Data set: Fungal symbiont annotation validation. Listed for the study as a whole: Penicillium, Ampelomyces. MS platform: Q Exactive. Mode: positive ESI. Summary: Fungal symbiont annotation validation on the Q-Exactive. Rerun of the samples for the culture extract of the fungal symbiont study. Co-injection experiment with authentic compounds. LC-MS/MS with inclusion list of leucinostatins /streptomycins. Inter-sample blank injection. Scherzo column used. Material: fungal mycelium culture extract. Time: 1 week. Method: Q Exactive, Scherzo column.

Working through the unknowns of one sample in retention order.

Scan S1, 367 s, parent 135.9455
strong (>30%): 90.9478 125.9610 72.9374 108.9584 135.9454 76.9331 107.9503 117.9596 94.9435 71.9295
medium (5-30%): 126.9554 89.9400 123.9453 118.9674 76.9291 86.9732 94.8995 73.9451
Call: Reads as inorganic or metal-containing ion.

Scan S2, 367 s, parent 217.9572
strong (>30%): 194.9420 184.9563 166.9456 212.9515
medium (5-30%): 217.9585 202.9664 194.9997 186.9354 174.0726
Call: Reads as inorganic or metal-containing ion.

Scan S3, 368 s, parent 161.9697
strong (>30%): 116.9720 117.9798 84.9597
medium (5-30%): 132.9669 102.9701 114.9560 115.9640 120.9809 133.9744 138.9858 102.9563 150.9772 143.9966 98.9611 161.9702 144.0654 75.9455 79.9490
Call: Reads as inorganic or metal-containing ion.

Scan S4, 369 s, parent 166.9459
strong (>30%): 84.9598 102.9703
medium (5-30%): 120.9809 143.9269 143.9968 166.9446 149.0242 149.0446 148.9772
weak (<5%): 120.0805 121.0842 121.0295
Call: Reads as inorganic or metal-containing ion.

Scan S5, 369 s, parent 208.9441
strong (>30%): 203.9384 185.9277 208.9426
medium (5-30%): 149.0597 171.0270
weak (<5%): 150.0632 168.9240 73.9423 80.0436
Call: Reads as inorganic or metal-containing ion.

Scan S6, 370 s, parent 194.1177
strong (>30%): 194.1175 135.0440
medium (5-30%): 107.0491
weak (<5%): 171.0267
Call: Tentatively (4-carboxyphenyl)methyl-trimethylazanium, C[N+](C)(C)Cc1ccc(C(=O)O)cc1 or a related isomer (C11H16NO2, [M]+).
Peak assignments: 194.1175 = precursor; 135.0440 = C8H7O2+ loss of C3H9N; 107.0491 = C7H7O+ loss of C4H9NO
Ranked candidates for C11H16NO2 [M]+: (4-carboxyphenyl)methyl-trimethylazanium, C[N+](C)(C)Cc1ccc(C(=O)O)cc1, p=0.34; (3-carboxyphenyl)methyl-trimethylazanium, C[N+](C)(C)Cc1cccc(C(=O)O)c1, p=0.06; not listed, p=0.60

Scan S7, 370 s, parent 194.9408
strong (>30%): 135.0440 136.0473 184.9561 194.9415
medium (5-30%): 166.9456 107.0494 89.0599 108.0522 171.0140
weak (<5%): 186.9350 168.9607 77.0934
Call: Losses from the precursor: CO to 166.9456.

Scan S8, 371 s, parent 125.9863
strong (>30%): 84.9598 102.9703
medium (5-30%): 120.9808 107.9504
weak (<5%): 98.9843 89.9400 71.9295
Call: Likely calcium adduct ion: CaC3H4NO2+.

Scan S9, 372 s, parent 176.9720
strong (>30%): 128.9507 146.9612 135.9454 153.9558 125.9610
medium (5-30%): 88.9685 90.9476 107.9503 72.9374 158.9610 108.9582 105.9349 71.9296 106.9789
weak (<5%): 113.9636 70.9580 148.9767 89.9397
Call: Reads as inorganic or metal-containing ion.

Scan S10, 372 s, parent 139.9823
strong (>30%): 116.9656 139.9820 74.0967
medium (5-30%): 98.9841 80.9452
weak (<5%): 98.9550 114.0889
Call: Reads as inorganic or metal-containing ion.

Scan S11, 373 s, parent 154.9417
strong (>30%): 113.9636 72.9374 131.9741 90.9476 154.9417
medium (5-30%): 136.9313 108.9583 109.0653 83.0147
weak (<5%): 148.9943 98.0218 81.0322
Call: Reads as inorganic or metal-containing ion.

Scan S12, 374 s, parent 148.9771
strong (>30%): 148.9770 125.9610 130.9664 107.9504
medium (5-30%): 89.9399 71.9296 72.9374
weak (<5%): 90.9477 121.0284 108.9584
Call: Reads as inorganic or metal-containing ion.

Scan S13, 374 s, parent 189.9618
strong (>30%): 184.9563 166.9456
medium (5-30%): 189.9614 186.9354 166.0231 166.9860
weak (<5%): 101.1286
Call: Reads as inorganic or metal-containing ion.

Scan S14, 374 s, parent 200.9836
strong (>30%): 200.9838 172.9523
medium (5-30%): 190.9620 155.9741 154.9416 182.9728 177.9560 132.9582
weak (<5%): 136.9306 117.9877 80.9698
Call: Reads as inorganic or metal-containing ion.

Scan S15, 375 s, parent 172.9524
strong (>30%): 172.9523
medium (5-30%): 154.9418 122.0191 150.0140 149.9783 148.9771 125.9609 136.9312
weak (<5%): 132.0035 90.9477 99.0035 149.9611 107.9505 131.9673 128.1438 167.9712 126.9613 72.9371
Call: Reads as inorganic or metal-containing ion.

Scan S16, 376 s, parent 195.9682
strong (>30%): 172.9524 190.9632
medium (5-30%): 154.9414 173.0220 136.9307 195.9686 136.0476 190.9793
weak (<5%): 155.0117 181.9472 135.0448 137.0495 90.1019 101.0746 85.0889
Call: Reads as inorganic or metal-containing ion.

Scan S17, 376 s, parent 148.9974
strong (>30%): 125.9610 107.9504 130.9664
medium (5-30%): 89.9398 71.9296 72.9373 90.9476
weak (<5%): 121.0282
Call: Reads as inorganic or metal-containing ion.

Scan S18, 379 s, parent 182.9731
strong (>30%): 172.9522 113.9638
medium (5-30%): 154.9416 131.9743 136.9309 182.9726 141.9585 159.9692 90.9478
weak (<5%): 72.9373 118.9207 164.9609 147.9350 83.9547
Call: Reads as inorganic or metal-containing ion.

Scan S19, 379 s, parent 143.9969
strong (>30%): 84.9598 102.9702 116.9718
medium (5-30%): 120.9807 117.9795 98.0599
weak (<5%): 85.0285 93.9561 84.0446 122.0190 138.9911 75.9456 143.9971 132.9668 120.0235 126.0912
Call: Reads as inorganic or metal-containing ion.

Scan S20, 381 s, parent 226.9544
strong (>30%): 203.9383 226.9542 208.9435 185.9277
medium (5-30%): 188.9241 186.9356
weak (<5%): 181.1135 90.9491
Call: Reads as inorganic or metal-containing ion.

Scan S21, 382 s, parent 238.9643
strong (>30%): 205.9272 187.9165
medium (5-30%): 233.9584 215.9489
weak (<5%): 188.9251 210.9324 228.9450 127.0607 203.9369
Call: Reads as inorganic or metal-containing ion.

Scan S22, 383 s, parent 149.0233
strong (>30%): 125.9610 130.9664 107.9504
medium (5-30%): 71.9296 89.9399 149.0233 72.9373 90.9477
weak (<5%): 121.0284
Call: Reads as inorganic or metal-containing ion.

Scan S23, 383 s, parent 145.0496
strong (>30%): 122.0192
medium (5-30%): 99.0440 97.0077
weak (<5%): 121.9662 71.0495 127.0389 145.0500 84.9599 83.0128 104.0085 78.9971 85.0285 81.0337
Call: Composition C6H9O4+; not identified further. Much of the strong signal is not assigned to this ion.

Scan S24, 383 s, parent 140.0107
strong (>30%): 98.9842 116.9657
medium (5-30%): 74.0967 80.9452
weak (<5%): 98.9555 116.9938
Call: Tentative composition C2H7NO4P+.

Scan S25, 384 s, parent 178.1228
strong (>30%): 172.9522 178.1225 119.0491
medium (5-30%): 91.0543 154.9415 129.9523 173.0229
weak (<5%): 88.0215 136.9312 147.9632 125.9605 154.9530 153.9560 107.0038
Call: Tentative composition C11H16NO+.
